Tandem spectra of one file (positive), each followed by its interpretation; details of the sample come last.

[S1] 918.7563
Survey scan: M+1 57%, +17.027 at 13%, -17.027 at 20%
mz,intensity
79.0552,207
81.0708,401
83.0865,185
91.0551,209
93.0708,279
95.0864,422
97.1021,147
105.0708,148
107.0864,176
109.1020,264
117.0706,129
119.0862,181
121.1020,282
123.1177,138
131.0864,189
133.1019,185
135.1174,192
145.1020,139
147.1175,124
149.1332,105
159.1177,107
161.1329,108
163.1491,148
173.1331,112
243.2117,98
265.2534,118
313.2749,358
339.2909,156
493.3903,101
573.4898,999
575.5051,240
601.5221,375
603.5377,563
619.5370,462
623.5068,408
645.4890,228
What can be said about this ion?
Ion formula probably C59H100NO6+. Estimated probability 0.89. RT = 16.0 min Collision energy 25.
Annotated peaks: 79.0552 C6H7+ | 81.0708 C6H9+ | 83.0865 C6H11+ | 91.0551 C7H7+ | 93.0708 C7H9+ | 95.0864 C7H11+ | 97.1021 C7H13+ | 105.0708 C8H9+ | 107.0864 C8H11+ | 109.1020 C8H13+ | 117.0706 C9H9+ | 119.0862 C9H11+ | 123.1177 C9H15+ | 131.0864 C10H11+ | 133.1019 C10H13+ | 135.1174 C10H15+ | 145.1020 C11H13+ | 147.1175 C11H15+ | 149.1332 C11H17+ | 159.1177 C12H15+ | 161.1329 C12H17+ | 163.1491 C12H19+ | 173.1331 C13H17+ | 339.2909 C21H39O3+ | 601.5221 C39H69O4+ | 603.5377 C39H71O4+ | 623.5068 C41H67O4+

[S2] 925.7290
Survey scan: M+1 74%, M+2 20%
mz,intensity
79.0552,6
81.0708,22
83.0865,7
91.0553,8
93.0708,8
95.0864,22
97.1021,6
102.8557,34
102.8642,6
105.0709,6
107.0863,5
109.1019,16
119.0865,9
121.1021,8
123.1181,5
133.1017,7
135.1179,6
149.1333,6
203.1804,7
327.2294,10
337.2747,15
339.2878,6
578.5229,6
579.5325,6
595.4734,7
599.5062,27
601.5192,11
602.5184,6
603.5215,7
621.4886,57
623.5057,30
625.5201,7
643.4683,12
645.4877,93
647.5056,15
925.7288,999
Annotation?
Ion formula C59H98NaO6+; adduct and structure open. Estimated probability 0.92. RT = 16.1 min Collision energy 25.
Annotated peaks: 79.0552 C6H7+ | 81.0708 C6H9+ | 83.0865 C6H11+ | 91.0553 C7H7+ | 93.0708 C7H9+ | 95.0864 C7H11+ | 97.1021 C7H13+ | 105.0709 C8H9+ | 107.0863 C8H11+ | 109.1019 C8H13+ | 119.0865 C9H11+ | 123.1181 C9H15+ | 133.1017 C10H13+ | 135.1179 C10H15+ | 149.1333 C11H17+ | 203.1804 C15H23+ | 337.2747 C19H38NaO3+ | 595.4734 C37H64NaO4+ | 601.5192 C37H70NaO4+ | 621.4886 C39H66NaO4+ | 623.5057 C39H68NaO4+ | 625.5201 C39H70NaO4+ | 647.5056 C41H68NaO4+ | 925.7288 C59H98NaO6+ precursor

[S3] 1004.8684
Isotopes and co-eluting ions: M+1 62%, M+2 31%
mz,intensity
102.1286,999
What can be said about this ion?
Ion formula probably C65H114NO6+. Estimated probability 0.80. RT = 16.1 min Collision energy 25.

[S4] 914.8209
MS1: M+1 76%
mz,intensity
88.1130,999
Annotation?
Ion formula probably C58H108NO6+. Estimated probability 0.82. RT = 16.1 min Collision energy 25.
Annotated peaks: 88.1130 C5H14N+

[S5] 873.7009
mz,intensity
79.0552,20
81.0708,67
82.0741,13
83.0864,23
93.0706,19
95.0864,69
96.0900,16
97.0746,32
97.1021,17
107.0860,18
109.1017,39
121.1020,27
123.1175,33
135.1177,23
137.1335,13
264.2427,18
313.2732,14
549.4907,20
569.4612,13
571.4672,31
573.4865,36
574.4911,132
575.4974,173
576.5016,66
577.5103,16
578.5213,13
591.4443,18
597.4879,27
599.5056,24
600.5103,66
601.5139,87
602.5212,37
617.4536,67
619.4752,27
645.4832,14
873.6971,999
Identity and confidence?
Ion formula C55H94NaO6+; adduct and structure open. This scan alone may not settle the call. The spectrum may be mixed. RT = 16.1 min Collision energy 25.

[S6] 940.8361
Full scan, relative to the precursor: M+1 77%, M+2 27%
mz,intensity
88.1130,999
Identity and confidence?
Ion formula probably C60H110NO6+. Estimated probability 0.82. RT = 16.1 min Collision energy 25.

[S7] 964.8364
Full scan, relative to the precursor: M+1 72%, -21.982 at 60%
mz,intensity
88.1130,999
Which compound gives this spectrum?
Ion formula probably C62H110NO6+. Estimated probability 0.72. RT = 16.1 min Collision energy 25.
Annotated peaks: 88.1130 C5H14N+

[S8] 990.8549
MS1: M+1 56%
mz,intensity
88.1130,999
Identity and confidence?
Ion formula probably C64H112NO6+. This scan alone may not settle the call. Estimated probability 0.82. RT = 16.1 min Collision energy 25.

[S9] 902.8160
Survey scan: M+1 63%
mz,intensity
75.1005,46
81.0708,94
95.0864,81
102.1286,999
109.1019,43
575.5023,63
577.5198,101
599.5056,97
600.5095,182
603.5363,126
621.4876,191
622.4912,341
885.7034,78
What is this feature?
Small ions: 102.1286 C6H16N+, 95.0864 C7H11+, 81.0708 C6H9+. RT = 16.1 min Collision energy 25.

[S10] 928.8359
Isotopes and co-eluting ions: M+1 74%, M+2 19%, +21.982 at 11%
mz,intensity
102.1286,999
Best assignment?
Ion formula probably C59H110NO6+. Estimated probability 0.73. RT = 16.1 min Collision energy 25.

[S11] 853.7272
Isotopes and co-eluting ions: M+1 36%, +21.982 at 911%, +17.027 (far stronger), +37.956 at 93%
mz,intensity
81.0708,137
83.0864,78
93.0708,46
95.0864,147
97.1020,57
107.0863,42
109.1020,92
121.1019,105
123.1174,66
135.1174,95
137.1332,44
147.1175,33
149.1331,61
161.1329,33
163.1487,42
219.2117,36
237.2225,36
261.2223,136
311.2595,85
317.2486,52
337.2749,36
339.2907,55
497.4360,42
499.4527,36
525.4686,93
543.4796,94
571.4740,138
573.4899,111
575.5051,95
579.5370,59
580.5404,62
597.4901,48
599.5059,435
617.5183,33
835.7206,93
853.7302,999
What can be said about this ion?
Likely formula C55H96O6 ([M+H]+, ion C55H97O6+). Estimated probability 0.84. RT = 16.2 min Collision energy 25.
Annotated peaks: 81.0708 C6H9+ | 83.0864 C6H11+ | 93.0708 C7H9+ | 95.0864 C7H11+ | 97.1020 C7H13+ | 107.0863 C8H11+ | 109.1020 C8H13+ | 123.1174 C9H15+ | 135.1174 C10H15+ | 137.1332 C10H17+ | 147.1175 C11H15+ | 149.1331 C11H17+ | 161.1329 C12H17+ | 163.1487 C12H19+ | 219.2117 C16H27+ | 237.2225 C16H29O+ | 311.2595 C19H35O3+ | 543.4796 C36H63O3+ | 579.5370 C37H71O4+ | 599.5059 C39H67O4+ | 617.5183 C39H69O5+ | 853.7302 C55H97O6+ precursor

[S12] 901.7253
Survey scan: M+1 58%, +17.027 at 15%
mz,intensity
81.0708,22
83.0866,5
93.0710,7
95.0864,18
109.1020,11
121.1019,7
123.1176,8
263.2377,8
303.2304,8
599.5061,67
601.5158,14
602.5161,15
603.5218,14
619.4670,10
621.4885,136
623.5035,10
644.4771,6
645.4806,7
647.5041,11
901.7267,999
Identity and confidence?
Small ions: 123.1176 C9H15+, 109.1020 C8H13+, 95.0864 C7H11+, 81.0708 C6H9+. RT = 16.2 min Collision energy 25.

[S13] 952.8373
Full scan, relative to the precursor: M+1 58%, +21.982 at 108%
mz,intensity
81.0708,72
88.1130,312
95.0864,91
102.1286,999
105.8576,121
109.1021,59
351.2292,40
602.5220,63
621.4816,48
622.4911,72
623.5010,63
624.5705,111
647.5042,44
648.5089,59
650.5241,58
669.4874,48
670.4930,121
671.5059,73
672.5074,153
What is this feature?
Ion formula probably C61H110NO6+. This scan alone may not settle the call. Estimated probability 0.90. RT = 16.2 min Collision energy 25.
Annotated peaks: 81.0708 C6H9+ | 95.0864 C7H11+ | 109.1021 C8H13+

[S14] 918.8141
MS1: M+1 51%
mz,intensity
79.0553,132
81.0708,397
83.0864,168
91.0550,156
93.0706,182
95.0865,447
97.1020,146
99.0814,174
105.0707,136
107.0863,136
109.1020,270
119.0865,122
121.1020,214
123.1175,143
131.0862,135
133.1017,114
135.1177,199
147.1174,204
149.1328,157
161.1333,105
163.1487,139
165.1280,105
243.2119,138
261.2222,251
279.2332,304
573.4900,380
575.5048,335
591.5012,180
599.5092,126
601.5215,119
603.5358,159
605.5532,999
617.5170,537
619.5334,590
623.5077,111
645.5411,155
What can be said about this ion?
Ion formula probably C57H108NO7+. This scan alone may not settle the call. Estimated probability 0.76. RT = 16.2 min Collision energy 25.
Annotated peaks: 79.0553 C6H7+ | 81.0708 C6H9+ | 83.0864 C6H11+ | 91.0550 C7H7+ | 93.0706 C7H9+ | 95.0865 C7H11+ | 97.1020 C7H13+ | 99.0814 C6H11O+ | 105.0707 C8H9+ | 107.0863 C8H11+ | 109.1020 C8H13+ | 119.0865 C9H11+ | 123.1175 C9H15+ | 131.0862 C10H11+ | 133.1017 C10H13+ | 135.1177 C10H15+ | 147.1174 C11H15+ | 149.1328 C11H17+ | 161.1333 C12H17+ | 163.1487 C12H19+ | 165.1280 C11H17O+ | 243.2119 C18H27+ | 279.2332 C18H31O2+ | 591.5012 C37H67O5+ | 601.5215 C39H69O4+ | 605.5532 C39H73O4+ | 617.5170 C39H69O5+ | 619.5334 C39H71O5+

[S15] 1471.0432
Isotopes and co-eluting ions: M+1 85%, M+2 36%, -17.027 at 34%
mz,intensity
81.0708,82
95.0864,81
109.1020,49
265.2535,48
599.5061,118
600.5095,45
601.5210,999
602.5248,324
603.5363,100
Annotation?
Ion formula C81H150NO17P2+; adduct and structure open. Much of the strong signal is not assigned to this ion. RT = 16.2 min Collision energy 25.

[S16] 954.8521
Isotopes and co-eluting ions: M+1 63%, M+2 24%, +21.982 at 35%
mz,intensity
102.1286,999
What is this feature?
Ion formula probably C61H112NO6+. This scan alone may not settle the call. Estimated probability 0.75. RT = 16.2 min Collision energy 25.

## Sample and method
Mass spectrometer: Thermo Q Exactive Plus Orbitrap
Study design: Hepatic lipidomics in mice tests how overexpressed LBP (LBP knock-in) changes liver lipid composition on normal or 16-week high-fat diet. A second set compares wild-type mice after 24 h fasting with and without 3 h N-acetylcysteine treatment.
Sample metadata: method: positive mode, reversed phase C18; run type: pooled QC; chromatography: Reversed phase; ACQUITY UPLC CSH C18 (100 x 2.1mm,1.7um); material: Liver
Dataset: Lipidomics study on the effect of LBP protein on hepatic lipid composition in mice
